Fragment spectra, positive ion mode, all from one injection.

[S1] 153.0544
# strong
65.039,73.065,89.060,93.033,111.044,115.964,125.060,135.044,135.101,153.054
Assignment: The ion is C8H9O3+. It comes off at 577 s.

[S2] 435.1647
# strong
107.049 [C7H7O+],149.060 [C9H9O2+],167.070 [C9H11O3+],177.055 [C10H9O3+],181.050 [C9H9O4+],181.086 [C10H13O3+],191.070 [C11H11O3+],207.066 [C11H11O4+],209.080 [C11H13O4+],233.081 [C13H13O4+]
Assignment: [M+H]+ of C22H26O9; a weak lead is Ciwujiatone, COc1cc(C(=O)C2COC(c3cc(OC)c(O)c(OC)c3)C2CO)cc(OC)c1O or something close to it. Estimated probability 0.51. It comes off at 578 s.
Possible structures for C22H26O9 [M+H]+ (probability): Ciwujiatone, COc1cc(C(=O)C2COC(c3cc(OC)c(O)c(OC)c3)C2CO)cc(OC)c1O, p=0.28; none of these, p=0.72

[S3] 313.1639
# strong
91.054 [C7H7+],93.070 [C7H9+],121.101 [C9H13+],149.023 [C8H5O3+],269.044
# weak
92.057,270.049
Assignment: Ion C16H25O6+, likely [M+H]+ of C16H24O6; structure open. Estimated probability 0.84. It comes off at 578 s.

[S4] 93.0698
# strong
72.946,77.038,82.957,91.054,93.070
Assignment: The ion is C7H9+. It comes off at 579 s.

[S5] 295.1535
# strong
69.033 [C4H5O+],85.028 [C4H5O2+],93.070 [C7H9+],97.028 [C5H5O2+],115.039 [C5H7O3+],121.101 [C9H13+],129.018 [C5H5O4+],157.049 [C7H9O4+],158.053
# weak
133.049 [C5H9O4+]
Assignment: Ion C16H23O5+, likely [M+H]+ of C16H22O5; structure open. Estimated probability 0.84. It comes off at 580 s.

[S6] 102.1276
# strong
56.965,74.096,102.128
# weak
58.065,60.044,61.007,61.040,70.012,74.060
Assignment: [M+H]+ of C6H15N; best candidate, uncertain: Triethylamine, CCN(CC)CC. It comes off at 581 s.

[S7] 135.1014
# strong
73.065 [C4H9O+ (*CCOCC)],89.060 [C4H9O2+ loss of C2H6O]
# weak
55.054,59.049,74.068
Assignment: Likely 2-(2-Ethoxyethoxy)ethanol, CCOCCOCCO (C6H14O3, [M+H]+). Class: Organooxygen compounds. Estimated probability 0.80. It comes off at 583 s.
Possible structures for C6H14O3 [M+H]+ (probability): 2-(2-Ethoxyethoxy)ethanol, CCOCCOCCO, p=0.80; none of these, p=0.20

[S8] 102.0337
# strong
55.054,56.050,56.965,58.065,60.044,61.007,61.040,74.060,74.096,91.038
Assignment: Unassigned. It comes off at 584 s.

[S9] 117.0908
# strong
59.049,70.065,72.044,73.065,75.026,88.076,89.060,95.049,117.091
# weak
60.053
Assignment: Possibly a dimer of the ion at 59.049. Losses from the precursor: C2H4 to 89.060. Low-mass fragments fit 89.060 C4H9O2+, 88.076 C4H10NO+, 73.065 C4H9O+, 72.044 C3H6NO+, 70.065 C4H8N+, 59.049 C3H7O+. It comes off at 587 s.

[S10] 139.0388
# strong
56.965,65.039 [C5H5+ loss of C2H2O3],81.070,83.049 [C5H7O+ loss of C2O2],93.033 [C6H5O+ loss of CH2O2],93.070,111.044 [C6H7O2+ loss of CO],121.101,139.039 [precursor]
# weak
95.086
Assignment: [M+H]+ of C7H6O3; best candidate, uncertain: 3,4-Dihydroxybenzaldehyde, O=Cc1ccc(O)c(O)c1. Estimated probability 0.59. It comes off at 594 s.
Possible structures for C7H6O3 [M+H]+ (probability): 3,4-Dihydroxybenzaldehyde, O=Cc1ccc(O)c(O)c1, p=0.59; 2,3-Dihydroxybenzaldehyde, O=Cc1cccc(O)c1O, p=0.06; 2,5-Dihydroxybenzaldehyde, O=Cc1cc(O)ccc1O, p=0.04; none of these, p=0.31

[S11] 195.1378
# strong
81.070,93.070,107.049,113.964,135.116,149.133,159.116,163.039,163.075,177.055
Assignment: The ion is C12H19O2+. Much of the strong signal is not assigned to this ion. It comes off at 598 s.

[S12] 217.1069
# strong
83.049 [C5H7O+],111.044 [C6H7O2+],155.070 [C8H11O3+ loss of C2H6O2],173.081 [C8H13O4+ loss of C2H4O],207.019,217.108 [precursor]
# weak
69.070 [C5H9+],81.051,146.099,147.829
Assignment: [M+H]+ of C10H16O5; best candidate, uncertain: Lactone G (AA-DEG), O=C1CCCCC(=O)OCCOCCO1. Estimated probability 0.65. It comes off at 598 s.
Possible structures (probability): Lactone G (AA-DEG), O=C1CCCCC(=O)OCCOCCO1 as [M+H]+, p=0.65; bis(2-hydroxyethyl) hexanedioate, O=C(CCCCC(=O)OCCO)OCCO as [M+H-H2O]+, p=0.07; 6-[2-(2-hydroxyethoxy)ethoxy]-6-oxohexanoic acid, O=C(O)CCCCC(=O)OCCOCCO as [M+H-H2O]+, p=0.06; none of these, p=0.22

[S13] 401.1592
# strong
167.070 [C9H11O3+],181.049 [C9H9O4+],217.086 [C13H13O3+]
# weak
69.015,79.067,151.076 [C9H11O2+],207.066 [C11H11O4+],233.081 [C13H13O4+],241.133,328.769
Assignment: Ion formula probably C22H25O7+. Estimated probability 0.86. It comes off at 600 s.

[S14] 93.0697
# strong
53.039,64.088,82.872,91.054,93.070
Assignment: The ion is C7H9+. May be an in-source fragment. It comes off at 601 s.

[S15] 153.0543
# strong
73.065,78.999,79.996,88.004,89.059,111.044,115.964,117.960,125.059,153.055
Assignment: Ion formula probably C8H9O3+. May be an in-source fragment. Much of the strong signal is not assigned to this ion. It comes off at 602 s.

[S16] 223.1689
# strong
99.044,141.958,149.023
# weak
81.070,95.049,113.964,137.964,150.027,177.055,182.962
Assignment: Ion formula probably C14H23O2+. Much of the strong signal is not assigned to this ion. It comes off at 602 s.

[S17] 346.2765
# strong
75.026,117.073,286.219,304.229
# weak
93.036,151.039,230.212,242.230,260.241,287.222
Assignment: Losses from the precursor: C3H6 to 304.229. Candidate ion formulas, none certain: C19H40NO2S+ 0.11. It comes off at 604 s.

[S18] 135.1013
# strong
73.065 [C4H9O+ (*CCOCC)],89.059 [C4H9O2+ loss of C2H6O]
# weak
74.068,93.070,107.085,118.032
Assignment: Likely 2-(2-Ethoxyethoxy)ethanol, CCOCCOCCO (C6H14O3, [M+H]+). Class: Organooxygen compounds. Estimated probability 0.80. It comes off at 605 s.
Possible structures for C6H14O3 [M+H]+ (probability): 2-(2-Ethoxyethoxy)ethanol, CCOCCOCCO, p=0.80; none of these, p=0.20

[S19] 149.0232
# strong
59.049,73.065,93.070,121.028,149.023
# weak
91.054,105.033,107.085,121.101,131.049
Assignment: Ion formula probably C8H5O3+. This scan alone may not settle the call. It comes off at 606 s.

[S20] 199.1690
# strong
67.054 [C5H7+],69.070 [C5H9+],79.054 [C6H7+],81.070 [C6H9+],93.070 [C7H9+],95.085 [C7H11+],121.101 [C9H13+ loss of C3H10O2],135.116 [C10H15+ loss of C2H8O2],158.154,181.122
Assignment: Ion C12H23O2+, likely [M+H]+ of C12H22O2; structure open. Estimated probability 0.91. It comes off at 607 s.

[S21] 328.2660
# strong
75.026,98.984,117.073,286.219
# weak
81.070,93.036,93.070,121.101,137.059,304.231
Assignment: Losses from the precursor: C3H6 to 286.219. Low-mass fragments fit 93.070 C7H9+. Candidate ion formulas, none certain: C19H38NOS+ 0.22. It comes off at 607 s.

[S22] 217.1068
# strong
83.049 [C5H7O+],111.044 [C6H7O2+],155.070 [C8H11O3+ loss of C2H6O2],173.080 [C8H13O4+ loss of C2H4O],217.106 [precursor]
# weak
69.070 [C5H9+],81.070 [C6H9+],121.064 [C8H9O+ loss of C2H8O4],156.073,163.148
Assignment: [M+H]+ of C10H16O5; best candidate, uncertain: Lactone G (AA-DEG), O=C1CCCCC(=O)OCCOCCO1. Estimated probability 0.61. It comes off at 608 s.
Possible structures for C10H16O5 [M+H]+ (probability): Lactone G (AA-DEG), O=C1CCCCC(=O)OCCOCCO1, p=0.61; none of these, p=0.39

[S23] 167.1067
# strong
75.044 [C3H7O2+ loss of C7H8],84.960,93.070 [C7H9+ loss of C3H6O2],111.020,111.080 [C7H11O+ loss of C3H4O],121.101 [C9H13+ loss of CH2O2],149.096 [C10H13O+ loss of H2O],167.107 [precursor]
# weak
79.054 [C6H7+ loss of C4H8O2],107.085 [C8H11+ loss of C2H4O2]
Assignment: Ion C10H15O2+, likely [M+H]+ of C10H14O2; structure open. Estimated probability 0.86. It comes off at 610 s.
Possible structures for C10H14O2 [M+H]+ (probability): Wine lactone, CC1=CC2OC(=O)C(C)C2CC1, p=0.30; CC1=CCC2C(C)C(=O)OCC12, p=0.11; 3,5-dimethyl-3a,6,7,7a-tetrahydro-3H-1-benzofuran-2-one, CC1=CC2C(CC1)OC(=O)C2C, p=0.05; none of these, p=0.54

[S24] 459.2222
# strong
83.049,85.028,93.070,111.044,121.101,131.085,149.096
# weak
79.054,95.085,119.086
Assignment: Candidate ion formulas, none certain: C22H35O10+ 0.77. The first would be C22H34O10 as [M+H]+. If C22H35O10+: fragment formulas: 149.096 C10H13O+, 131.085 C10H11+, 121.101 C9H13+, 119.086 C9H11+, 111.044 C6H7O2+, 95.085 C7H11+, 93.070 C7H9+, 85.028 C4H5O2+, 83.049 C5H7O+, 79.054 C6H7+. It comes off at 610 s.

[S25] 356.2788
# strong
75.026,137.023 [C7H5O3+],161.096 [C11H13O+],176.119 [C12H16O+•],177.091 [C11H13O2+],196.170 [C12H22NO+],249.185
# weak
76.883,108.937,118.078
Assignment: [M+NH4]+ of C20H34O4; best candidate, uncertain: 1,4-bis(2-tert-butylperoxypropan-2-yl)benzene, CC(C)(C)OOC(C)(C)c1ccc(C(C)(C)OOC(C)(C)C)cc1. Estimated probability 0.53. It comes off at 611 s.
Possible structures for C20H34O4 [M+NH4]+ (probability): 1,4-bis(2-tert-butylperoxypropan-2-yl)benzene, CC(C)(C)OOC(C)(C)c1ccc(C(C)(C)OOC(C)(C)C)cc1, p=0.53; none of these, p=0.47

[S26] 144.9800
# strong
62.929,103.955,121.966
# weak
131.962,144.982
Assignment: Likely inorganic or metal-containing ion. Estimated probability 0.80. It comes off at 612 s.

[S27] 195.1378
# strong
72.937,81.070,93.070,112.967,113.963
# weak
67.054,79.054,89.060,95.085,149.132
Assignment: The ion is C12H19O2+. Much of the strong signal is not assigned to this ion. It comes off at 619 s.

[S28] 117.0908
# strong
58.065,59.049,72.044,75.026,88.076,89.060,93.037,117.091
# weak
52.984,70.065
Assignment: Ion formula probably C6H13O2+. It comes off at 620 s.

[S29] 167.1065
# strong
73.065 [C4H9O+ loss of C6H6O],84.960,93.070 [C7H9+ loss of C3H6O2],107.085 [C8H11+ loss of C2H4O2],111.020,111.081 [C7H11O+ loss of C3H4O],121.101 [C9H13+ loss of CH2O2],125.965,149.096 [C10H13O+ loss of H2O],167.107 [precursor]
Assignment: Ion C10H15O2+, likely [M+H]+ of C10H14O2; structure open. Estimated probability 0.85. It comes off at 620 s.
Possible structures for C10H14O2 [M+H]+ (probability): Wine lactone, CC1=CC2OC(=O)C(C)C2CC1, p=0.30; CC1=CCC2C(C)C(=O)OCC12, p=0.11; 3,5-dimethyl-3a,6,7,7a-tetrahydro-3H-1-benzofuran-2-one, CC1=CC2C(CC1)OC(=O)C2C, p=0.05; none of these, p=0.54

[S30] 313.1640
# strong
81.070 [C6H9+],91.054 [C7H7+],93.070 [C7H9+],95.086 [C7H11+],121.101 [C9H13+],149.023 [C8H5O3+]
# weak
67.054 [C5H7+],79.054 [C6H7+],107.085 [C8H11+],135.117 [C10H15+]
Assignment: Ion C16H25O6+, likely [M+H]+ of C16H24O6; structure open. This scan alone may not settle the call. Estimated probability 0.71. It comes off at 621 s.
Possible structures for C16H24O6 [M+H]+ (probability): C=CC1(C)CCC=C(C)C(=O)OC2C(O)C(C)OC(O1)C2O, p=0.19; C=CC1(C)CCC=C(C)C(=O)OC2C(C)OC(O1)C(O)C2O, p=0.08; none of these, p=0.73

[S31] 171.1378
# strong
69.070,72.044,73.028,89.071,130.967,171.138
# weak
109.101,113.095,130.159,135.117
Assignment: Ion C10H19O2+, likely [M+H]+ of C10H18O2; structure open. It comes off at 622 s.

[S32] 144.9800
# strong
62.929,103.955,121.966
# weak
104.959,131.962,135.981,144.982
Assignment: Likely inorganic or metal-containing ion. Estimated probability 0.80. It comes off at 623 s.

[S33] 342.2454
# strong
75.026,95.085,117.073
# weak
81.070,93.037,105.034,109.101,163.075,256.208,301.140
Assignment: Candidate ion formulas, none certain: C19H36NO2S+ 0.87. The first would be C19H35NO2S as [M+H]+. If C19H36NO2S+: fragments: 256.208 C15H30NS+, 117.073 C6H13S+, 105.034 C7H5O+, 95.085 C7H11+, 93.037 C3H9OS+, 75.026 C3H7S+. It comes off at 624 s.

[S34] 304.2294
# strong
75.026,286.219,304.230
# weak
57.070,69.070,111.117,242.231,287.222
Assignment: Losses from the precursor: H2O to 286.219. Low-mass fragments fit 69.070 C5H9+. Candidate ion formulas, none certain: C16H34NO2S+ 0.24. It comes off at 624 s.

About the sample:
The study covers: Bacteria, Fungi
Acquired on: Q Exactive Plus
Extract: 50% methanol soak
Method: reverse phase LC-MS/MS, Q Exactive Plus
Material: wood shavings extract
Data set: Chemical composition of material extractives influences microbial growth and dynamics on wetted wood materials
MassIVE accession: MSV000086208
